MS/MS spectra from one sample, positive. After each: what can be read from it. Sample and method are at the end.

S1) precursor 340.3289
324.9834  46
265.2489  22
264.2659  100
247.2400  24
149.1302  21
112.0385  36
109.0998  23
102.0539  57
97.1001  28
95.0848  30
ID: By mass alone: 112.0385 C5H6NO2+, 109.0998 C8H13+, 102.0539 C4H8NO2+, 97.1001 C7H13+, 95.0848 C7H11+. No formula scored well. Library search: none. RT = 1510 s

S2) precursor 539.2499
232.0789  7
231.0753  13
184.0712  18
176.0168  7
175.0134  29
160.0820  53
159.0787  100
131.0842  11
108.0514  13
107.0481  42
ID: By mass alone: 131.0842 C10H11+, 107.0481 C7H7O+. No formula scored well. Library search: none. RT = 1512 s

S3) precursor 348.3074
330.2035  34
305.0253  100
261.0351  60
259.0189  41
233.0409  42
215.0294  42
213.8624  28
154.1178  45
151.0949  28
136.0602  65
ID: By mass alone: 151.0949 C6H15O4+, 136.0602 C5H6N5+. Possible markers: 136.0602 (protonated adenine). No formula scored well. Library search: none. RT = 1515 s

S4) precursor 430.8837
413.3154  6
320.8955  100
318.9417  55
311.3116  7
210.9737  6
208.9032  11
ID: Likely inorganic or metal-containing ion. This scan alone may not settle the call. Confidence 0.78. RT = 1524 s

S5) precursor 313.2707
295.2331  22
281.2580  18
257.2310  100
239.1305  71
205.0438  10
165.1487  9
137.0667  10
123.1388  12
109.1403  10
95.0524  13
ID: Composition C19H37O3+; not identified further. This scan alone may not settle the call. Some main peaks are unassigned, so the spectrum may be mixed. RT = 1529 s

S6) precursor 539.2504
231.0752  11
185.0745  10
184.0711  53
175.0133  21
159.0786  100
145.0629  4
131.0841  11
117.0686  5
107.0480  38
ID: By mass alone: 131.0841 C10H11+, 107.0480 C7H7O+. Ranked ion formulas (unconfirmed): C23H44N2O8PS+, score 0.37. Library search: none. RT = 1529 s

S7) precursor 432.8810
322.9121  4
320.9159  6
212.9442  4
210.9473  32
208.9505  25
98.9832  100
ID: Likely inorganic or metal-containing ion. Confidence 0.80. RT = 1538 s

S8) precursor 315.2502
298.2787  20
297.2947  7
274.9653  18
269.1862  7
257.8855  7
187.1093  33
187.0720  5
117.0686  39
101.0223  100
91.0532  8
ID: By mass alone: 101.0223 C4H5O3+, 91.0532 C7H7+. No formula scored well. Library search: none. RT = 1544 s

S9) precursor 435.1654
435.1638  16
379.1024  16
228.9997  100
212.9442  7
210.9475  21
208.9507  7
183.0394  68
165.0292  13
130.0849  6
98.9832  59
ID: Likely formula C19H32O7P2 ([M+H]+, ion C19H33O7P2+). Confidence 0.78. RT = 1545 s.
Annotated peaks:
  98.9832: H4O4P+
  165.0292: C5H10O4P+
  228.9997: C5H11O6P2+
  379.1024: C15H25O7P2+ (loss of C4H8)
  435.1638: C19H33O7P2+ (precursor)
Ranked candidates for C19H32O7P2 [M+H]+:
  CC(C)(C)c1ccc(OP2OCC(CO)(COP(O)O)CO2)c(C(C)(C)C)c1 (in silico) (18%)
  none of these (82%)

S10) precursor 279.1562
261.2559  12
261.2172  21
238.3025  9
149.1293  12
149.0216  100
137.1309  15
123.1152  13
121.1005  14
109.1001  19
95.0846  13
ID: Likely formula C16H22O4 ([M+H]+, ion C16H23O4+). This scan alone may not settle the call. Confidence 0.91. RT = 1554 s.
Annotated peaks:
  95.0846: C7H11+
  109.1001: C8H13+
  121.1005: C9H13+
  123.1152: C9H15+
  137.1309: C10H17+
  149.0216: C8H5O3+
Ranked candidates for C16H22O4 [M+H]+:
  Dibutyl phthalate, CCCCOC(=O)c1ccccc1C(=O)OCCCC (18%)
  none of these (82%)

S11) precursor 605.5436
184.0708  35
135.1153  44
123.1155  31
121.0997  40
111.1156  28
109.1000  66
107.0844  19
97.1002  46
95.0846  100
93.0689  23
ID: Ranked ion formulas (unconfirmed): C39H73O4+, score 0.59. If C39H73O4+: peaks explained: 135.1153 C10H15+, 123.1155 C9H15+, 121.0997 C9H13+, 111.1156 C8H15+, 109.1000 C8H13+, 107.0844 C8H11+, 97.1002 C7H13+, 95.0846 C7H11+, 93.0689 C7H9+. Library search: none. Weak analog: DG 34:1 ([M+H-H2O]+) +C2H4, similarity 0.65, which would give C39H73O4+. RT = 1556 s

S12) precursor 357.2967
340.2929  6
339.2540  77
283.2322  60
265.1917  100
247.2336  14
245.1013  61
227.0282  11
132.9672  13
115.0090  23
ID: Composition C21H41O4+; not identified further. This scan alone may not settle the call. Some main peaks are unassigned, so the spectrum may be mixed. RT = 1561 s

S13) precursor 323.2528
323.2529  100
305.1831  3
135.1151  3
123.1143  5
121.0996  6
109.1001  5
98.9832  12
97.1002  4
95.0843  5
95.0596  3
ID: By mass alone: 121.0996 C9H13+, 109.1001 C8H13+, 97.1002 C7H13+, 95.0843 C7H11+, 95.0596 C5H7N2+. No formula scored well. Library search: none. RT = 1566 s

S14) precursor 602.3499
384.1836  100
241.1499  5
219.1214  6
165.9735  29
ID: Composition C34H49N3NaO5+; not identified further. This scan alone may not settle the call. RT = 1569 s

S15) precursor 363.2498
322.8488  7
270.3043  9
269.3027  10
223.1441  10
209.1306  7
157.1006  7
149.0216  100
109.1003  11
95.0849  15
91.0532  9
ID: Likely formula C22H34O4 ([M+H]+, ion C22H35O4+). Confidence 0.80. RT = 1595 s.
Annotated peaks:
  91.0532: C7H7+
  95.0849: C7H11+
  109.1003: C8H13+
  149.0216: C8H5O3+

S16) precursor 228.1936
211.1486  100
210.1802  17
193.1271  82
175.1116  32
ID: Composition C13H26NO2+; not identified further. This scan alone may not settle the call. Some main peaks are unassigned, so the spectrum may be mixed. RT = 1608 s

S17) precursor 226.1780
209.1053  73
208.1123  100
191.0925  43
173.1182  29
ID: Composition C13H24NO2+; not identified further. This scan alone may not settle the call. Some main peaks are unassigned, so the spectrum may be mixed. RT = 1611 s

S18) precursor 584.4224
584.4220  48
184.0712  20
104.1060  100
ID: By mass alone: 104.1060 C5H14NO+. Possible markers: 104.1060 (choline). Ranked ion formulas (unconfirmed): C29H63NO8P+, score 0.40. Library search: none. RT = 1616 s

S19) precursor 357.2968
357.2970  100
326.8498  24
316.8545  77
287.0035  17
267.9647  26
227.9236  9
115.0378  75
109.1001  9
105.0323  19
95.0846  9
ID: Likely formula C21H40O4 ([M+H]+, ion C21H41O4+). RT = 1623 s

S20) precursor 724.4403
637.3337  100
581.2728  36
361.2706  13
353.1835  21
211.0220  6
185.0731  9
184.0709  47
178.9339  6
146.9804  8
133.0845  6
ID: By mass alone: 133.0845 C6H13O3+. No formula scored well. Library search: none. RT = 1645 s

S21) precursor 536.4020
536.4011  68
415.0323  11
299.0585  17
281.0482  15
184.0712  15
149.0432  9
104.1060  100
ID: Ranked ion formulas (unconfirmed): C28H59NO6P+, score 0.68. The first would be C28H58NO6P as [M+H]+. If C28H59NO6P+: fragment formulas: 184.0712 C5H15NO4P+, 104.1060 C5H14NO+. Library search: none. RT = 1647 s

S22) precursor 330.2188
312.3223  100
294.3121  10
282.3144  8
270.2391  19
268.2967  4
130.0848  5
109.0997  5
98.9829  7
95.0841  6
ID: By mass alone: 130.0848 C6H12NO2+, 109.0997 C8H13+, 95.0841 C7H11+. No formula scored well. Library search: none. RT = 1648 s

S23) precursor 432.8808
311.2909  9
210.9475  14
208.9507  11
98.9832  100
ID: Likely inorganic or metal-containing ion. Confidence 0.80. RT = 1657 s

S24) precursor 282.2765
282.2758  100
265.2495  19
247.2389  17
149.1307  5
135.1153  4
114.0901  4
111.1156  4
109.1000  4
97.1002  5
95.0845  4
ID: A weak lead: FA 18:1 amide, C18H35NO, [M+H]+. Confidence 0.61. RT = 1667 s.
Annotated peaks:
  95.0845: C7H11+
  97.1002: C7H13+
  109.1000: C8H13+
  111.1156: C8H15+
  114.0901: C6H12NO+
  135.1153: C10H15+
  149.1307: C11H17+
  247.2389: C18H31+ (loss of H2O + NH3)
  265.2495: C18H33O+ (loss of NH3)
  282.2758: C18H36NO+ (precursor)

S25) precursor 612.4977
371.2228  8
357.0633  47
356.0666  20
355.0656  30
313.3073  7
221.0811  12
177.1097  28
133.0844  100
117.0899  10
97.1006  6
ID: [M+NH4]+ of C32H66O9; a weak lead is CCCCCCCCCCCCCCCCOCCOCCOCCOCCOCCOCCOCCOCCO or something close to it. Confidence 0.51. RT = 1675 s.
Annotated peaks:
  97.1006: C7H13+
  117.0899: C6H13O2+
  313.3073: C20H41O2+
  371.2228: C16H35O9+
Ranked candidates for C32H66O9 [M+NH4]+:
  CCCCCCCCCCCCCCCCOCCOCCOCCOCCOCCOCCOCCOCCO (29%)
  CCCCCCCCCCCCCCCCC(O)COCCOCCOCCOCCOCCOCCOCCO (3%)
  none of these (68%)

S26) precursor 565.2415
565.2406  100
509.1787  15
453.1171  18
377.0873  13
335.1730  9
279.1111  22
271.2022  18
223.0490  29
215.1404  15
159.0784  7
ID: Ion formula probably C29H43O7P2+. Confidence 0.58. RT = 1679 s.
Annotated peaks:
  159.0784: C11H11O+
  215.1404: C15H19O+
  223.0490: C11H12O3P+
  271.2022: C19H27O+
  279.1111: C15H20O3P+
  335.1730: C19H28O3P+
  377.0873: C15H23O7P2+
  453.1171: C21H27O7P2+
  509.1787: C25H35O7P2+ (loss of C4H8)
  565.2406: C29H43O7P2+ (precursor)

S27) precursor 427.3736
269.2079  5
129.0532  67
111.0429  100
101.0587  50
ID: Likely formula C26H50O4 ([M+H]+, ion C26H51O4+). Confidence 0.99. RT = 1680 s.
Annotated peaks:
  101.0587: C5H9O2+
  111.0429: C6H7O2+
  129.0532: C6H9O3+
  269.2079: C16H29O3+
Ranked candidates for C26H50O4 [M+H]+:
  bis(8-methylnonyl) hexanedioate, CC(C)CCCCCCCOC(=O)CCCCC(=O)OCCCCCCCC(C)C (21%)
  didecyl hexanedioate, CCCCCCCCCCOC(=O)CCCCC(=O)OCCCCCCCCCC (8%)
  bis(5-methyl-2-propan-2-ylhexyl) hexanedioate, CC(C)CCC(COC(=O)CCCCC(=O)OCC(CCC(C)C)C(C)C)C(C)C (3%)
  none of these (68%)

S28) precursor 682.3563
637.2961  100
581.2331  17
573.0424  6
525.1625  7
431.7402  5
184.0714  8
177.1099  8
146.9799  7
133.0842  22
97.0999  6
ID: By mass alone: 133.0842 C6H13O3+, 97.0999 C7H13+. Possible markers: 133.0842 (polyethylene glycol unit). No formula scored well. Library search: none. RT = 1686 s

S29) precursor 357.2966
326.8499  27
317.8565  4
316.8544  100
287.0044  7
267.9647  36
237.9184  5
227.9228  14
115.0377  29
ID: Ion formula probably C21H41O4+. Some main peaks are unassigned, so the spectrum may be mixed. RT = 1689 s

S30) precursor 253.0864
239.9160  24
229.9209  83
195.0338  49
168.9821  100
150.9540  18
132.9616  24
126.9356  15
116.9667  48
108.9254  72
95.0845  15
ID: By mass alone: 95.0845 C7H11+. No formula scored well. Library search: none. RT = 1696 s

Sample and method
Species: Homo sapiens
Acquired on: LTQ Orbitrap Velos
Treatment: pandemic H1N1 influenza virus (Cal04)
Time: 12 h
Material: cultured lung cells, lipid extract
Strain: Calu-3
Extract: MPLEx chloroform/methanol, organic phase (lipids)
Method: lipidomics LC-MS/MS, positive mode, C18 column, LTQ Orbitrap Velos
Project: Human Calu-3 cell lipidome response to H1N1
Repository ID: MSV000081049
